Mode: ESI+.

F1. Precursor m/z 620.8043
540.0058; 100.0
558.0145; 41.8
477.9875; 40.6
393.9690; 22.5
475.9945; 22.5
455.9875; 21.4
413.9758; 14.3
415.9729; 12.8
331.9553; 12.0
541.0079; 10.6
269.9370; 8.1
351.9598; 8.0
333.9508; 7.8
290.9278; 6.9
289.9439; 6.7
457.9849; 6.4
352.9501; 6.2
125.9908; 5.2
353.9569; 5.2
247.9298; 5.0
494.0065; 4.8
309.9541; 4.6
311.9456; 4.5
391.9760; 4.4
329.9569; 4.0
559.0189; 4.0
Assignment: Likely inorganic or metal-containing ion. Estimated probability 0.80. Retention time: 11 s.

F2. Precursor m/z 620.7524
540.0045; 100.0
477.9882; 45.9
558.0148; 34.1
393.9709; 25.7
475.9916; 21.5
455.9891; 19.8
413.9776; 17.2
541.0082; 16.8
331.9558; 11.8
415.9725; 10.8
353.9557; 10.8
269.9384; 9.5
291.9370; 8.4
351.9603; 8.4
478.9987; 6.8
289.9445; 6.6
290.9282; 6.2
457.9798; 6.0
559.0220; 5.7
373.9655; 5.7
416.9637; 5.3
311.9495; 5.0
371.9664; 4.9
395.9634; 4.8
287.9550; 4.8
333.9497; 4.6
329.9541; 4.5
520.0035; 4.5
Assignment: Likely inorganic or metal-containing ion. Estimated probability 0.80. Retention time: 18 s.

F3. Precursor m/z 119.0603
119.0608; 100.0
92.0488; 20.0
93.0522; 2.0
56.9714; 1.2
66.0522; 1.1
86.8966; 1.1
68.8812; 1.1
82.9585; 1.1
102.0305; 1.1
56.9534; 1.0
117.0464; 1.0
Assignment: Likely formula C7H6N2 ([M+H]+, ion C7H7N2+). This scan alone may not settle the call. Estimated probability 0.83. Retention time: 33 s.
Peak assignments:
92.0488 = C6H6N+
119.0608 = C7H7N2+ (precursor)

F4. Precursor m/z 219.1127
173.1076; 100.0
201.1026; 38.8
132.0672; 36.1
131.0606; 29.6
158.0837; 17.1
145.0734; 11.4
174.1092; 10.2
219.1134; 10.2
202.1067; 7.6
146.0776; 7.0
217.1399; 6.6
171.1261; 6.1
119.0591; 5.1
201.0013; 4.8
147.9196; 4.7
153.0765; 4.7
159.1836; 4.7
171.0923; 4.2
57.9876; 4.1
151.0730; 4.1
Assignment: Tentatively 5-(1H-benzimidazol-2-yl)pentanoic acid, O=C(O)CCCCc1nc2ccccc2[nH]1 (C12H14N2O2, [M+H]+). Estimated probability 0.52. Retention time: 96 s.
Possible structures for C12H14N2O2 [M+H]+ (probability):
5-(1H-benzimidazol-2-yl)pentanoic acid, O=C(O)CCCCc1nc2ccccc2[nH]1, p=0.52
5-pyrazolo[1,5-a]pyridin-2-ylpentanoic acid, O=C(O)CCCCc1cc2ccccn2n1, p=0.03
not listed, p=0.45
Peak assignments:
119.0591 = C7H7N2+
131.0606 = C8H7N2+
171.0923 = C11H11N2+
173.1076 = C11H13N2+
201.1026 = C12H13N2O+
219.1134 = C12H15N2O2+ (precursor)

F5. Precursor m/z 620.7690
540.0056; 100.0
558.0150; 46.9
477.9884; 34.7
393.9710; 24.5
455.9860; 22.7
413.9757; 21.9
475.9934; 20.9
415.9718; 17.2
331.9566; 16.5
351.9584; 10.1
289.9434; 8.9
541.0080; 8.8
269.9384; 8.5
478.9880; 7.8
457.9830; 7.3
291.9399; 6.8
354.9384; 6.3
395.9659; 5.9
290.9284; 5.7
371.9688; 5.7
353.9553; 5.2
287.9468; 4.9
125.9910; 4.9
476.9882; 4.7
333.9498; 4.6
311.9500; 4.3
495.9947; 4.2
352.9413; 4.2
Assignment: Likely inorganic or metal-containing ion. Estimated probability 0.80. Retention time: 107 s.

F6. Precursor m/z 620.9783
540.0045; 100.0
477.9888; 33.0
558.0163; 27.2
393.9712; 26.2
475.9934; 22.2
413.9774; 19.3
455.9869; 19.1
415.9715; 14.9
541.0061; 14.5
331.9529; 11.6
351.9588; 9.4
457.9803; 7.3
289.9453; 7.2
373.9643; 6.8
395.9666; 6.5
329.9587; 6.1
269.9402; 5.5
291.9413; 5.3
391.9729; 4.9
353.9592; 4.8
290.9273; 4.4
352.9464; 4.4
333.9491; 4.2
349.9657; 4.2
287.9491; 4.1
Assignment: Likely inorganic or metal-containing ion. Estimated probability 0.80. Retention time: 118 s.

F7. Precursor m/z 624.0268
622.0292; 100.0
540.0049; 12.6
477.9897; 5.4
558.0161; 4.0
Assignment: Likely inorganic or metal-containing ion. This scan alone may not settle the call. Estimated probability 0.51. Retention time: 150 s.

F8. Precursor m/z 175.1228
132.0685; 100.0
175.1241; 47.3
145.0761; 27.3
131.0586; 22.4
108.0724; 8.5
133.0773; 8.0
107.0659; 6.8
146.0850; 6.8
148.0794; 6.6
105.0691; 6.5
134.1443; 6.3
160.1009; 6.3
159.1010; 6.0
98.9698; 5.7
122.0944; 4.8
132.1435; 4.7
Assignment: [M+H]+ of C11H14N2, probably 2-Butyl-1H-benzimidazole, CCCCc1nc2ccccc2[nH]1. Likely class: Benzimidazoles. Estimated probability 0.79. Retention time: 167 s.
Possible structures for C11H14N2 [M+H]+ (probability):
2-Butyl-1H-benzimidazole, CCCCc1nc2ccccc2[nH]1, p=0.79
not listed, p=0.21
Peak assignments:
105.0691 = C8H9+
131.0586 = C8H7N2+
133.0773 = C8H9N2+
145.0761 = C9H9N2+
175.1241 = C11H15N2+ (precursor)

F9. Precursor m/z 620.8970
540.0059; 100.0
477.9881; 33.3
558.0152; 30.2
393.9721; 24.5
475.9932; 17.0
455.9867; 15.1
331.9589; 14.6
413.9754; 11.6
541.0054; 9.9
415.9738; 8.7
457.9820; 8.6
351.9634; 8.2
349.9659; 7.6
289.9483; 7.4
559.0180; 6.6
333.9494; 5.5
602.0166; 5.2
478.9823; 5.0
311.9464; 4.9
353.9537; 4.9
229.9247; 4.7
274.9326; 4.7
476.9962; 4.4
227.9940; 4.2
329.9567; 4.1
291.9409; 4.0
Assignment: Likely inorganic or metal-containing ion. Estimated probability 0.80. Retention time: 182 s.

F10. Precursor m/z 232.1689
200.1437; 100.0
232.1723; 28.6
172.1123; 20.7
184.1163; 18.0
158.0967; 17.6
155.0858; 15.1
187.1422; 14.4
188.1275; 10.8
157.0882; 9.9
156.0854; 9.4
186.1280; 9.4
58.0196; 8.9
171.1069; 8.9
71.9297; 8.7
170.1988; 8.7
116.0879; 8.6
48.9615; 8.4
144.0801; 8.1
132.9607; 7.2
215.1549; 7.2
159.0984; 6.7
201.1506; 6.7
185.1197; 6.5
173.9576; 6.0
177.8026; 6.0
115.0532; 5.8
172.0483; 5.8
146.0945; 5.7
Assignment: Likely formula C15H21NO ([M+H]+, ion C15H22NO+). Estimated probability 0.81. Retention time: 195 s.
Peak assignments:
115.0532 = C9H7+
144.0801 = C10H10N+
155.0858 = C12H11+
158.0967 = C11H12N+
172.1123 = C12H14N+
186.1280 = C13H16N+
200.1437 = C14H18N+
232.1723 = C15H22NO+ (precursor)

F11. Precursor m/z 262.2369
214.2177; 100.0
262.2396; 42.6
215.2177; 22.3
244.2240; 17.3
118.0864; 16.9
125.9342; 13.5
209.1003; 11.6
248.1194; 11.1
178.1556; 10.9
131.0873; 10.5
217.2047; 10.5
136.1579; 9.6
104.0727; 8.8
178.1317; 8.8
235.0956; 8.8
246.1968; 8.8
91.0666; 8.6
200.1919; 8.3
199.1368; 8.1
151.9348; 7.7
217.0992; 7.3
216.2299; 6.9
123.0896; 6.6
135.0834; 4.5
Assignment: Tentative composition C14H32NO3+. Estimated probability 0.64. Retention time: 280 s.
Peak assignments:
118.0864 = C5H12NO2+
214.2177 = C13H28NO+
216.2299 = C13H30NO+
262.2396 = C14H32NO3+ (precursor)

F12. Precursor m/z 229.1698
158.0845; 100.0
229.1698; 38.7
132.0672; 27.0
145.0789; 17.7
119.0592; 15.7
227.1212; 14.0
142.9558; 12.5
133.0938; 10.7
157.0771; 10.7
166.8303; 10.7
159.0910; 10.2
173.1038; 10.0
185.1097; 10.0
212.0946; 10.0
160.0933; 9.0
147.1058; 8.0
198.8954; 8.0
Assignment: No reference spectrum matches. Formula candidates: C15H21N2+ (score 0.63, explains 46%). If right, neutral C15H20N2, [M+H]+. Under C15H21N2+: fragments: 159.0910 C10H11N2+, 157.0771 C10H9N2+, 119.0592 C7H7N2+. Retention time: 283 s.

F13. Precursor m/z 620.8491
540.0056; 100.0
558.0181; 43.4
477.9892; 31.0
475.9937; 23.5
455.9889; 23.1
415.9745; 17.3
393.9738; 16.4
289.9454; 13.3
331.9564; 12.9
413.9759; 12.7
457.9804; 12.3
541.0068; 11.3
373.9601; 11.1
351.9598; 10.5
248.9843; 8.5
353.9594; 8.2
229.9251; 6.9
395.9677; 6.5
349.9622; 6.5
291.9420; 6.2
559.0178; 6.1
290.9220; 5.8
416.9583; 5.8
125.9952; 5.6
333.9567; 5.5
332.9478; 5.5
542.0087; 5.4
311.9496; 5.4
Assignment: Likely inorganic or metal-containing ion. Estimated probability 0.80. Retention time: 285 s.

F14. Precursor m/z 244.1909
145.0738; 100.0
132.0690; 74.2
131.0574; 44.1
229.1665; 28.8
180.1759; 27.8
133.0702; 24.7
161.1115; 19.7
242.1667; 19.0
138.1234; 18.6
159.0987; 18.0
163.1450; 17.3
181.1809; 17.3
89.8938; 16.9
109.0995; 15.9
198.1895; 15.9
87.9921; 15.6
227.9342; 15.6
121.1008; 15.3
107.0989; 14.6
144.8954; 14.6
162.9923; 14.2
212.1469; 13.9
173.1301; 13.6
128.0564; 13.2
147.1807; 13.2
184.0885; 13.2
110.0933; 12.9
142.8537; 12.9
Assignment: Tentative composition C13H26NO3+. Much of the strong signal is not assigned to this ion. Retention time: 302 s.

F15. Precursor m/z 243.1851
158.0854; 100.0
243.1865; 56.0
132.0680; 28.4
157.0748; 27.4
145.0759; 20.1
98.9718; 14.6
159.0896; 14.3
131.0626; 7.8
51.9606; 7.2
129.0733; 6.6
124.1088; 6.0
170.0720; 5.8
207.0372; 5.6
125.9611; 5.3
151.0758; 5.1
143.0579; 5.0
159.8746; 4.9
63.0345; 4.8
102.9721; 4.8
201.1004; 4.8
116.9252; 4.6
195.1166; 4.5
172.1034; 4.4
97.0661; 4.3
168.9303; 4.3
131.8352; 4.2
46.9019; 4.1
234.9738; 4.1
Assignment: Tentative composition C16H23N2+. Estimated probability 0.60. Retention time: 308 s.
Peak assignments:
145.0759 = C9H9N2+
157.0748 = C10H9N2+
243.1865 = C16H23N2+ (precursor)

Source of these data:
MS platform: impact
This injection: material: sea surface water; extract: carbon solid-phase filter; method: injection 20 uL
Study: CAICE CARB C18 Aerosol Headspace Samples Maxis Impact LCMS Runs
